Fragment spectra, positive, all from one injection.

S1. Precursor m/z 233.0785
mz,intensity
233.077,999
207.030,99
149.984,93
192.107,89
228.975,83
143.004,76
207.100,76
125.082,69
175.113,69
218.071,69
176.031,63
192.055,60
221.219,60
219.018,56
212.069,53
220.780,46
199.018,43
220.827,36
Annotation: Best ion formula, uncertain: C11H14NaO4+. This ion alone may not settle the call. Elutes at 168 s.

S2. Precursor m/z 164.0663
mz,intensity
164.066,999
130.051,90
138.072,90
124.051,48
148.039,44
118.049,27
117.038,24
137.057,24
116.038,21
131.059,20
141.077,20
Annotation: Low-mass fragments fit 118.049 C4H8NO3+. No formula scored well. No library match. Elutes at 155 s.

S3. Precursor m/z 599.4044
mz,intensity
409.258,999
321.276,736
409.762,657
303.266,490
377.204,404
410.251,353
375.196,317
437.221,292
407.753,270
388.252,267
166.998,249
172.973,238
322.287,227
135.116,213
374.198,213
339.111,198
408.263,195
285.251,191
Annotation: Low-mass fragments fit 135.116 C10H15+. No formula scored well. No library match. Elutes at 397 s.

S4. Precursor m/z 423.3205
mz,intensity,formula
405.310,999,C24H41N2O3+ loss of H2O
423.322,364,precursor
406.317,251,C24H42N2O3+•
257.192,237,
387.303,198,
131.118,113,C6H15N2O+
157.098,61,
388.305,51,
135.117,48,C10H15+
237.158,47,C13H21N2O2+ loss of C11H22O2
247.202,47,
95.083,45,
115.089,44,
131.087,42,
328.265,35,
114.087,30,
373.259,28,
230.198,26,
Annotation: Best ion formula, uncertain: C24H43N2O4+. This scan alone may not settle the call. Elutes at 209 s.

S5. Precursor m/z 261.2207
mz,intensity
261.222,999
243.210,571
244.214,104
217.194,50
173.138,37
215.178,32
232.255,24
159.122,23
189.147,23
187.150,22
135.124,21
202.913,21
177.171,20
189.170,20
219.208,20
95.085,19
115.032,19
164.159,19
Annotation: Formula candidates: C18H29O+, score 0.91. If C18H29O+: fragment formulas: 243.210 C18H27+, 217.194 C16H25+, 215.178 C16H23+. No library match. Elutes at 368 s.

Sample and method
Organism or sample type: Homo sapiens
Mass spectrometer: maXis
Method: reverse phase C18, ESI positive, maXis II
Clinical group: liver cirrhosis
Extract: methanol-water (1:1)
Material: feces
Study: twin study
Repository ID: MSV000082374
